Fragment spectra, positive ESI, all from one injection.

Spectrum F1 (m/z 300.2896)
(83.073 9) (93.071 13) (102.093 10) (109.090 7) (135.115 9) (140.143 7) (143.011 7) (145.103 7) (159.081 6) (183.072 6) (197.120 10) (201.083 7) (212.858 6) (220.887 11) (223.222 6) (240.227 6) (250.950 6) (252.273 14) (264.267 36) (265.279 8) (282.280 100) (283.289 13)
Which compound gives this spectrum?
Likely formula C18H37NO2 ([M+H]+, ion C18H38NO2+). It comes off at 362 s.

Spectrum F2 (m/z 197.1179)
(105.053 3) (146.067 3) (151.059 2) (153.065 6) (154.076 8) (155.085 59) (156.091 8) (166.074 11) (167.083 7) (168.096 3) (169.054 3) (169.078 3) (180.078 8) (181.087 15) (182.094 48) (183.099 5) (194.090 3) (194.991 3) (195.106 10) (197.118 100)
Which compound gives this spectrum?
Small ions: 155.085 C12H11+. It comes off at 274 s.

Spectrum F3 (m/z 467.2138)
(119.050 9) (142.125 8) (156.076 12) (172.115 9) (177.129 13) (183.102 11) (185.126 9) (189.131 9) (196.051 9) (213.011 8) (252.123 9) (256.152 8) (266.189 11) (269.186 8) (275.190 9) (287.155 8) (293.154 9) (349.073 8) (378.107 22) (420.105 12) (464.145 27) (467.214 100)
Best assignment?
Ion formula probably C24H32N2NaO6+. This ion alone may not settle the call. (p = 0.70). It comes off at 222 s.
Peaks:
  467.214 C24H32N2NaO6+ (precursor)
  293.154 C20H21O2+ (loss of C4H11N2NaO4)
  269.186 C17H26NaO+ (loss of C7H6N2O5)
  266.189 C19H24N+
  256.152 C11H23NNaO4+
  252.123 C13H18NO4+
  213.011 C5H6N2NaO6+
  196.051 C13H8O2+•
  185.126 C7H18N2NaO2+
  183.102 C10H15O3+

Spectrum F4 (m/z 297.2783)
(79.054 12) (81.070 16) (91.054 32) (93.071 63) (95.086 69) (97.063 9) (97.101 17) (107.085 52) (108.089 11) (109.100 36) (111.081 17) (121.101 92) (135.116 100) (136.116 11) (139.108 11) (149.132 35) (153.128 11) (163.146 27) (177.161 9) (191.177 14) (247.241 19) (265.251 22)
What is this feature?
Likely formula C19H36O2 ([M+H]+, ion C19H37O2+). Class: Fatty Acyls. (p = 0.80). It comes off at 480 s.
Peaks:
  265.251 C18H33O+ (loss of CH4O)
  247.241 C18H31+ (loss of CH6O2)
  149.132 C11H17+ (loss of C8H20O2)
  135.116 C10H15+ (loss of C9H22O2)
  121.101 C9H13+ (loss of C10H24O2)
  111.081 C7H11O+ (loss of C12H26O)
  109.100 C8H13+ (loss of C11H24O2)
  107.085 C8H11+ (loss of C11H26O2)
  97.101 C7H13+
  95.086 C7H11+
  93.071 C7H9+
  91.054 C7H7+
  81.070 C6H9+
  79.054 C6H7+

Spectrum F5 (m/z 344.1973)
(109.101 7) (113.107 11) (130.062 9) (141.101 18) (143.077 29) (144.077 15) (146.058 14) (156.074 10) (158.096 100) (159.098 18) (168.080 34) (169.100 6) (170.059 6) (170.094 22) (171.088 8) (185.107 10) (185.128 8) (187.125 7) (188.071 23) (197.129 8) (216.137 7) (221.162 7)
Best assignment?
Likely formula C19H25N3O3 ([M+H]+, ion C19H26N3O3+). A better scan would help confirm this. (p = 0.83). It comes off at 212 s.
Peaks:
  197.129 C10H17N2O2+ (loss of C9H9NO)
  188.071 C11H10NO2+ (loss of C8H16N2O)
  185.128 C9H17N2O2+ (loss of C10H9NO)
  185.107 C12H13N2+ (loss of C7H13NO3)
  170.059 C11H8NO+ (loss of C8H18N2O2)
  168.080 C12H10N+ (loss of C7H16N2O3)
  158.096 C11H12N+ (loss of C8H14N2O3)
  144.077 C5H10N3O2+
  141.101 C7H13N2O+
  113.107 C6H13N2+
  109.101 C8H13+

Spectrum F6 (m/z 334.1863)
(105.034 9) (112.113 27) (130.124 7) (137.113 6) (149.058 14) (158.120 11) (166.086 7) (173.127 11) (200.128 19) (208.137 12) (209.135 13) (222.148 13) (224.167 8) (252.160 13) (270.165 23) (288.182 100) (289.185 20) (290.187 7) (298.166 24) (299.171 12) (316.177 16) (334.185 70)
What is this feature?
Ion formula probably C15H28NO7+. A better scan would help confirm this. It comes off at 26 s.

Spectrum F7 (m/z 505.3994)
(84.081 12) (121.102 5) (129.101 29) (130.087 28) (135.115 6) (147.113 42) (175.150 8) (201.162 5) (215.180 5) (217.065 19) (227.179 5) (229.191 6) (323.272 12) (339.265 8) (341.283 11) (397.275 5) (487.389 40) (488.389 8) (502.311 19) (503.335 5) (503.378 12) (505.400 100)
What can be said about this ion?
Likely formula C30H52N2O4 ([M+H]+, ion C30H53N2O4+). Class: Steroids and steroid derivatives. (p = 0.86). It comes off at 314 s.
Peaks:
  505.400 C30H53N2O4+ (precursor)
  487.389 C30H51N2O3+ (loss of H2O)
  341.283 C24H37O+ (loss of C6H16N2O3)
  229.191 C12H25N2O2+
  227.179 C17H23+
  215.180 C16H23+
  201.162 C15H21+
  147.113 C6H15N2O2+
  130.087 C6H12NO2+
  129.101 C6H13N2O+
  121.102 C9H13+
  84.081 C5H10N+
Ranked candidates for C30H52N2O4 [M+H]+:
  N-epsilon-Lithocholyllysine, CC(CCC(=O)NCCCCC(N)C(=O)O)C1CCC2C3CCC4CC(O)CCC4(C)C3CCC12C (0.09)
  CC(CCC(=O)NC(CCCCN)C(=O)O)C1CCC2C3CCC4CC(O)CCC4(C)C3CCC12C (in silico) (0.07)
  CC(CCC(=O)NC(CCCCN)C(=O)O)C1CCC2C3C(O)CC4CCCCC4(C)C3CCC12C (in silico) (0.04)
  other (0.80)

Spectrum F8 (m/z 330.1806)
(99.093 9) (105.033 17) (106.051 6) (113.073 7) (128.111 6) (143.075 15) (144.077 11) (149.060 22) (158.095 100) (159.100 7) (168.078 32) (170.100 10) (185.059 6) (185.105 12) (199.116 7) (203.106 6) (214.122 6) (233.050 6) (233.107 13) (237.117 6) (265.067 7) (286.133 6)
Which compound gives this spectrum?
Likely formula C18H23N3O3 ([M+H]+, ion C18H24N3O3+). Class: Harmala alkaloids. A better scan would help confirm this. (p = 0.93). It comes off at 179 s.
Peaks:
  233.107 C16H13N2+ (loss of C2H11NO3)
  214.122 C14H16NO+ (loss of C4H8N2O2)
  203.106 C13H15O2+ (loss of C5H9N3O)
  185.059 C12H9O2+ (loss of C6H15N3O)
  168.078 C9H12O3+•
  158.095 C11H12N+ (loss of C7H12N2O3)
  149.060 C9H9O2+ (loss of C9H15N3O)
  105.033 C7H5O+
Ranked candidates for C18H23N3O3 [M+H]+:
  CC1NC(C(=O)NC(C(=O)O)C(C)C)Cc2c1[nH]c1ccccc21 (in silico) (0.20)
  other (0.80)

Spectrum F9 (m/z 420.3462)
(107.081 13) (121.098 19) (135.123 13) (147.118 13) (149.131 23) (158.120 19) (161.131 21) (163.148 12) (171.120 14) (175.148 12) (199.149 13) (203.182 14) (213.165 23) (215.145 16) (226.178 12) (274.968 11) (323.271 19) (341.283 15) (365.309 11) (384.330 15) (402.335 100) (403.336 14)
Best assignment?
Ion formula C26H46NO3+; adduct and structure open. It comes off at 365 s.

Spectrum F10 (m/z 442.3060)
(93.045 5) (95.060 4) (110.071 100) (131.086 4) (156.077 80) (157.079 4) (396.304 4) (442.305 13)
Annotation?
Tentatively the lipid FA 20:4 amide of histidine (C26H39N3O3, [M+H]+). (p = 0.57). It comes off at 360 s.
Peaks:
  442.305 C26H40N3O3+ (precursor)
  156.077 C6H10N3O2+
  131.086 C10H11+
  110.071 C5H8N3+
  95.060 C5H7N2+
  93.045 C5H5N2+

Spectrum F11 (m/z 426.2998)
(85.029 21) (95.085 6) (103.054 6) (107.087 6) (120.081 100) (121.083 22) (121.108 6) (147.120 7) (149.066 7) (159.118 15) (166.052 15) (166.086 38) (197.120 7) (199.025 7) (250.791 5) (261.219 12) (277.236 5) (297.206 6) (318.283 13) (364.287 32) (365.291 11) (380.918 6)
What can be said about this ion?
Likely the lipid FA 18:3 amide of phenylalanine (C27H39NO3, [M+H]+). It comes off at 407 s.

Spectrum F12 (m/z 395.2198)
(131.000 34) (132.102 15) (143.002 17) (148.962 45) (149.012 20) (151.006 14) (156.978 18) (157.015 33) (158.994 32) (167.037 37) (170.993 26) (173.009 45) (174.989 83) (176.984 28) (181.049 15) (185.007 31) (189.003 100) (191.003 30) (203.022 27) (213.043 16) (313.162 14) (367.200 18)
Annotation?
Small ions: 132.102 C6H14NO2+. It comes off at 496 s.

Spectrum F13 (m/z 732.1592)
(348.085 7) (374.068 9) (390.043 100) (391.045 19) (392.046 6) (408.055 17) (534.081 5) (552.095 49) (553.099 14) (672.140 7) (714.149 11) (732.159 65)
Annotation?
Formula candidates: C27H35NNaO21+, score 0.68. Top candidate: [M+Na]+ of C27H35NO21. Under C27H35NNaO21+: assigned ions: 714.149 C27H33NNaO20+, 672.140 C27H30NO19+, 552.095 C21H23NNaO15+, 408.055 C17H14NO11+, 374.068 C12H17NNaO11+, 348.085 C20H14NO5+. Precursor loses H2O to 714.149, C6H12O6 to 552.095. It comes off at 226 s.

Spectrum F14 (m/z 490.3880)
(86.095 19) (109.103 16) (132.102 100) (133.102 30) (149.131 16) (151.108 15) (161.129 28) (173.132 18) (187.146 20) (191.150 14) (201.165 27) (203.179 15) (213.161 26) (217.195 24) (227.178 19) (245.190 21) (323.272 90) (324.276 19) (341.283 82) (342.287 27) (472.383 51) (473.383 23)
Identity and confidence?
Ion formula C30H52NO4+; adduct and structure open. A better scan would help confirm this. It comes off at 418 s.

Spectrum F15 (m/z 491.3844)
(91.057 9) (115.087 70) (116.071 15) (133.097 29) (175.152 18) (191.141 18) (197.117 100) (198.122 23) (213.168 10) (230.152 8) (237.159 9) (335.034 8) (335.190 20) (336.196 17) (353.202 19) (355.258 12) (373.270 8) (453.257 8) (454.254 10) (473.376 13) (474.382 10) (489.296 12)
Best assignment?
Ion formula probably C29H51N2O4+. (p = 0.80). It comes off at 310 s.
Peaks:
  474.382 C29H50N2O3+•
  355.258 C19H35N2O4+ (loss of C10H16)
  237.159 C13H21N2O2+
  197.117 C11H17O3+
  133.097 C5H13N2O2+
  116.071 C5H10NO2+
  115.087 C5H11N2O+
Ranked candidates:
  CCC(C)C(NC(=O)CCC(C)C1CCC2C3C(O)CC4CNCCC4(C)C3CCC12C)C(=O)O as [M+H]+ (0.05)
  CC(CCC(=O)NCCCCC(=O)NO)C1CCC2C3C(O)CC4CCCCC4(C)C3CCC12C as [M+H]+ (0.04)
  CC(CCC(=O)NCCCC(N)C(=O)O)C1CCC2C3CCC4CC(O)CCC4(C)C3CCC12C as [M+H]+ (in silico) (0.04)
  Lithocholyl-proline, CC(CCC(=O)N1CCCC1C(=O)O)C1CCC2C3CCC4CC(O)CCC4(C)C3CCC12C as [M+NH4]+ (0.03)
  other (0.84)

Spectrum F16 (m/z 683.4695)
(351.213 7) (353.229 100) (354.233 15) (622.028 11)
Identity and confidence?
Ion formula probably C36H68NaO10+. (p = 0.52). It comes off at 283 s.
Peaks:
  353.229 C18H34NaO5+
  351.213 C18H32NaO5+

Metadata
Species: Mus musculus
Acquired on: impact
Study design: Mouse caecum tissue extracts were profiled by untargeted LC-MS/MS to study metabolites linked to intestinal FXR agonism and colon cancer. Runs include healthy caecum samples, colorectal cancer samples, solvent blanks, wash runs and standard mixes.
Extract: methanol-water (1:1)
Method: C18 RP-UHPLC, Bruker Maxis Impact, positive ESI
Material: caecum tissue
Health: healthy
Title: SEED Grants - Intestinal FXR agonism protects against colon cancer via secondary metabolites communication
